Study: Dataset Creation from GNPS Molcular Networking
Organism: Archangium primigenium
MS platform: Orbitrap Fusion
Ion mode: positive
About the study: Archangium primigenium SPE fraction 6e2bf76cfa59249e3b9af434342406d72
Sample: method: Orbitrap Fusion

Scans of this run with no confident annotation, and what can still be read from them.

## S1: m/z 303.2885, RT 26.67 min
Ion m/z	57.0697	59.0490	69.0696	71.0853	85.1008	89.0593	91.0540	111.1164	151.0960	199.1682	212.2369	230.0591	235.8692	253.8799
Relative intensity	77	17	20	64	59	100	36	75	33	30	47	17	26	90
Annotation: Ion formula probably C18H39O3+. Estimated probability 0.79.
Chance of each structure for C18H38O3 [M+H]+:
  2-(2-tetradecoxyethoxy)ethanol, CCCCCCCCCCCCCCOCCOCCO (38%)
  2-methoxy-3-tetradecoxypropan-1-ol, CCCCCCCCCCCCCCOCC(CO)OC (6%)
  4-tetradecoxybutane-1,2-diol, CCCCCCCCCCCCCCOCCC(O)CO (6%)
  2-(tetradecoxymethyl)propane-1,3-diol, CCCCCCCCCCCCCCOCC(CO)CO (3%)
  other (47%)
Peak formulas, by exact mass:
  57.0697 C4H9+
  59.0490 C3H7O+
  69.0696 C5H9+
  71.0853 C5H11+
  85.1008 C6H13+
  111.1164 C8H15+

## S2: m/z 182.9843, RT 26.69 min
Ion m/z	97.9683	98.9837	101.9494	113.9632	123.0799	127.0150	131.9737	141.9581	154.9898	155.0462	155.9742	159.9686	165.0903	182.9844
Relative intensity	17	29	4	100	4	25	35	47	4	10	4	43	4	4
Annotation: Likely iron adduct ion: FeC5H7N2O2+. Estimated probability 0.93.

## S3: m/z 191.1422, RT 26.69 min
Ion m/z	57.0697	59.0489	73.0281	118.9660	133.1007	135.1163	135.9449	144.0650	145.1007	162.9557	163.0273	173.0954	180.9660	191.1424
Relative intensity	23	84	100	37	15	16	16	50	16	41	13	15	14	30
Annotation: Ion formula probably C13H19O+. Much of the strong signal is not assigned to this ion.
